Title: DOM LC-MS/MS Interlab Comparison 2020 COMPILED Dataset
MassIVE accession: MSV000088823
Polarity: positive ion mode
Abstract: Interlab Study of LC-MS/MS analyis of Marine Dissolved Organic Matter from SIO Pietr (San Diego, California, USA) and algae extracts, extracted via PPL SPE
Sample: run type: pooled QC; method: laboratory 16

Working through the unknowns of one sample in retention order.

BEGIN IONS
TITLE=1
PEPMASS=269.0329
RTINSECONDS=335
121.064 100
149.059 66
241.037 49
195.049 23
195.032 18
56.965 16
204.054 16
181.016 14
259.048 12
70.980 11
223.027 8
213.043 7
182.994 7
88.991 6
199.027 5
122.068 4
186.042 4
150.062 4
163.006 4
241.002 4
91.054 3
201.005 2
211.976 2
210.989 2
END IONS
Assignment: Reads as calcium adduct ion (CaC10H13O6+). Estimated probability 0.60.

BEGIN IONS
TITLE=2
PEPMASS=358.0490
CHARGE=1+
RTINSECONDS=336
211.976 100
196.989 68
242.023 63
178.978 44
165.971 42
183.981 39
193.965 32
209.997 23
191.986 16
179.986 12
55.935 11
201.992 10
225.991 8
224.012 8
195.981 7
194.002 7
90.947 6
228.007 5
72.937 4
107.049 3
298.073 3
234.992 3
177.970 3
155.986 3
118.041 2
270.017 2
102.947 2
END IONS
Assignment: Reads as iron adduct ion (FeC17H18O5+). Estimated probability 0.91.

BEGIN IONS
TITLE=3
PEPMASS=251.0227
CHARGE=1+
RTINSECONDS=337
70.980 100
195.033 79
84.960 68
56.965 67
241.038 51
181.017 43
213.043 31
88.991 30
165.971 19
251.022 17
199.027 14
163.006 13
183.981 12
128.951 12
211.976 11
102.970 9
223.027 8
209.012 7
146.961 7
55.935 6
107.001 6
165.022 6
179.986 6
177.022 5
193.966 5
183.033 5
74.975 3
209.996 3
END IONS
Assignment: Reads as calcium adduct ion (CaC10H11O5+). Estimated probability 0.75.

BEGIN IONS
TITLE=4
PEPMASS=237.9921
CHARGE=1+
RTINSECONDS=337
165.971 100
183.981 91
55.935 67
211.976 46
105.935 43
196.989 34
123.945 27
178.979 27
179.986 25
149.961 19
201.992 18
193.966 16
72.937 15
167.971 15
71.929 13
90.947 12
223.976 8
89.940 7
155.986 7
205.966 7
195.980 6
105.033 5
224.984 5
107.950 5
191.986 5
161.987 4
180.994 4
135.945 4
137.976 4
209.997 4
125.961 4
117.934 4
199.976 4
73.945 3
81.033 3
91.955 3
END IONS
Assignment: Likely inorganic or metal-containing ion. Estimated probability 0.80.

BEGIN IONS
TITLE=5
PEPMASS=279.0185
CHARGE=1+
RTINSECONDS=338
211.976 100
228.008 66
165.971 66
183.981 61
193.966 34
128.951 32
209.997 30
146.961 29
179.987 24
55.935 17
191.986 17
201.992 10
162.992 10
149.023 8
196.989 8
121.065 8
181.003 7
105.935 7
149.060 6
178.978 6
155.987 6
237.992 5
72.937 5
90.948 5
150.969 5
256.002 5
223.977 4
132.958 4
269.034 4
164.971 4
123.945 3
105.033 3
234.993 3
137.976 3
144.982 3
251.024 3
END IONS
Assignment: Likely inorganic or metal-containing ion. Estimated probability 0.80.

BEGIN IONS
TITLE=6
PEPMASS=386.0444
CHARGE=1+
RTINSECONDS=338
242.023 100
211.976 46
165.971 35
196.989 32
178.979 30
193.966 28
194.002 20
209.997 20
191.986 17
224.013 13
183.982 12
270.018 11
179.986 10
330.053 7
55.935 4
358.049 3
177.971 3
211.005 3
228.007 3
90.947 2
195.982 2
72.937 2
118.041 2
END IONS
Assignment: Reads as iron adduct ion (FeC18H18O6+). Estimated probability 0.75.

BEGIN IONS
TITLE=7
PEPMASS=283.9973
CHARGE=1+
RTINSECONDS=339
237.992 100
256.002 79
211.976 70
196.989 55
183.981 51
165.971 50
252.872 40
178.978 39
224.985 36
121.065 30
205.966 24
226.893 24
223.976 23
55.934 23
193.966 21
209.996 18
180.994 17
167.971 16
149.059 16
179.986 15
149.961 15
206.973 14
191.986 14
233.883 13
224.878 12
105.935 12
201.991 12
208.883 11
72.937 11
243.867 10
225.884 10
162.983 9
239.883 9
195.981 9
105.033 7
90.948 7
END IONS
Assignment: Likely inorganic or metal-containing ion. Estimated probability 0.80.

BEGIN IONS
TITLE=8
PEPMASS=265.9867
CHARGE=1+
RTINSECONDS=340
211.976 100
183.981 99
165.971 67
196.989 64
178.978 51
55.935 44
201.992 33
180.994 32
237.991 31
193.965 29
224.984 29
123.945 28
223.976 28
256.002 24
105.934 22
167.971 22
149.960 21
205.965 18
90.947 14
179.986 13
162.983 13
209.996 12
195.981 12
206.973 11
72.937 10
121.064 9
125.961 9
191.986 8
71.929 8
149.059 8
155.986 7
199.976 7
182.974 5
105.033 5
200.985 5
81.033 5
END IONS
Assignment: Likely inorganic or metal-containing ion. Estimated probability 0.65.

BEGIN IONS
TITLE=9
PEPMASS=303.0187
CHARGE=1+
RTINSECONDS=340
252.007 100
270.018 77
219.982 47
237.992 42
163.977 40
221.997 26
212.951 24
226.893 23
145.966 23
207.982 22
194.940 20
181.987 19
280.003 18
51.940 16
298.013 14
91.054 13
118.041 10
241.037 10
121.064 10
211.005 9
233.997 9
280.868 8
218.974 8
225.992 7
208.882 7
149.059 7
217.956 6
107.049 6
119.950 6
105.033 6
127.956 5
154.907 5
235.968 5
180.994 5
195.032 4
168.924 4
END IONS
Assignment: No confident formula. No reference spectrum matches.

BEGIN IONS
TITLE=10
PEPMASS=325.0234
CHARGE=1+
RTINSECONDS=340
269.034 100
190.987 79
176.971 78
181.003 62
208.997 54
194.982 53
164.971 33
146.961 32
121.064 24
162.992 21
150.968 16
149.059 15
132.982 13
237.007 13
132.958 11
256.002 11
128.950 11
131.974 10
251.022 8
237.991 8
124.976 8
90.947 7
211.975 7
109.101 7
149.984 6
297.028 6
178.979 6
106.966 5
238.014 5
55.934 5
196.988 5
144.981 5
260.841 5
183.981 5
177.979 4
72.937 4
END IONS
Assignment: Tentative formulas, best first: C11H9N4O6S+ (85% of fragment height). Top candidate: [M+H]+ of C11H8N4O6S. Under C11H9N4O6S+: fragment formulas: 297.028 C10H9N4O5S+, 269.034 C9H9N4O4S+, 256.002 C8H6N3O5S+, 251.022 C9H7N4O3S+, 237.007 C8H5N4O3S+, 149.984 C3H4NO4S+, 149.059 C9H9O2+, 132.958 C3HO4S+, 131.974 C3H2NO3S+, 121.064 C8H9O+. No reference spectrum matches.

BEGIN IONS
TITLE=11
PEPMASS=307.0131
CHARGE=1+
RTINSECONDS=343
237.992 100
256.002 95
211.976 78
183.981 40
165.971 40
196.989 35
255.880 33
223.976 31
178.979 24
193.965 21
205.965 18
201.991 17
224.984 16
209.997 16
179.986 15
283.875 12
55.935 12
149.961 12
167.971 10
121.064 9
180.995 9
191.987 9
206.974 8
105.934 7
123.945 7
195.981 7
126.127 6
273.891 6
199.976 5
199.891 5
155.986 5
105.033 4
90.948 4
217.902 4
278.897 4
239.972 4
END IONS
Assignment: Likely inorganic or metal-containing ion. Estimated probability 0.80.

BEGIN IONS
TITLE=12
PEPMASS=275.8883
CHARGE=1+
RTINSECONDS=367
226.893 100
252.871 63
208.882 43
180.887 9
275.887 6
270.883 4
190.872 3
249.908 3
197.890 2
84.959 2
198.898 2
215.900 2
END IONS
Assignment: Likely inorganic or metal-containing ion. Estimated probability 0.80.

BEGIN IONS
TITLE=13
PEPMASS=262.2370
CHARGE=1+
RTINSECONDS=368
262.237 100 precursor
200.200 48 C12H26NO+ (piece *CCN(CCO)CCCCCCCC)
88.075 11 C4H10NO+
102.091 6 C5H12NO+
244.226 4 C14H30NO2+ loss of H2O
70.065 3 C4H8N+
226.892 3
57.070 2 C4H9+ (piece *CCCC)
58.065 2 C3H8N+
71.085 2
208.882 1
END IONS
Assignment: Likely 2-[2-(2-hydroxyethoxy)ethyl-octylamino]ethanol, CCCCCCCCN(CCO)CCOCCO (C14H31NO3, [M+H]+). Class: Organonitrogen compounds. Estimated probability 0.70.
Candidates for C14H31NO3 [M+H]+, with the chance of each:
2-[2-(2-hydroxyethoxy)ethyl-octylamino]ethanol, CCCCCCCCN(CCO)CCOCCO 0.70
something else 0.30

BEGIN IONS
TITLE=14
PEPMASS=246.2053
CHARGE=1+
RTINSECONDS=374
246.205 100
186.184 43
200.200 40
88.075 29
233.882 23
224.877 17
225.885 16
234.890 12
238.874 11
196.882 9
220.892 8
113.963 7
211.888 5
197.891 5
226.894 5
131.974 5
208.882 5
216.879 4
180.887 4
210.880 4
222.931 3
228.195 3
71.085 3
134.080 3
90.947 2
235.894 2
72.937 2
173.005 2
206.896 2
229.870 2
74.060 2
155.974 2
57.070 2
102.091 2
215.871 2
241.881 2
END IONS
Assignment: Mass differences fit CH2O2 to 200.200, C2H4O2 to 186.184. Tentative formulas, best first: C13H28NO3+ (28% of fragment height). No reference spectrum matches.

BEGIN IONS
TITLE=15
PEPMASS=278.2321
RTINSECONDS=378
278.232 100 precursor
186.185 31 C11H24NO+ loss of C3H8O3
230.211 12 C13H28NO2+ loss of CH4O2
255.880 7
88.075 4 C4H10NO+
86.060 4 C4H8NO+
166.107 4 C6H16NO4+
58.065 4 C3H8N+
226.893 3
74.060 3 C3H8NO+
56.049 2 C3H6N+
104.070 2 C4H10NO2+
84.959 2
132.101 2 C6H14NO2+
57.070 2 C4H9+
260.223 2
71.085 2 C5H11+
213.924 1
237.907 1
217.901 1
159.969 1
273.891 1
218.868 1
64.929 1
162.112 1
100.075 1
228.898 1
102.023 1
99.068 1
END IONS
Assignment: C14H32NO4+; most likely C14H31NO4 as [M+H]+. No structure assigned. Class: Organonitrogen compounds. Estimated probability 0.90.
Candidates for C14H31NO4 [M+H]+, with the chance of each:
CCCCCCCC[N+]([O-])(CCO)CCOCCO (in silico) 0.18
3-[2,3-dihydroxypropyl(octyl)amino]propane-1,2-diol, CCCCCCCCN(CC(O)CO)CC(O)CO 0.04
something else 0.78

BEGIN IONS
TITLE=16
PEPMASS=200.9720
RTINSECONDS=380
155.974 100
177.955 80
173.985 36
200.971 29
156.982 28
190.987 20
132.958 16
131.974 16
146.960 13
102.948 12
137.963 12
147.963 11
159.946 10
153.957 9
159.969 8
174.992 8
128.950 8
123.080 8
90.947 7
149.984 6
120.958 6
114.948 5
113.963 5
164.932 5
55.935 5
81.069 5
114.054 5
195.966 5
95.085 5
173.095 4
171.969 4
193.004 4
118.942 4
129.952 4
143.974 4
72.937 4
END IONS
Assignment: Likely inorganic or metal-containing ion. Estimated probability 0.80.
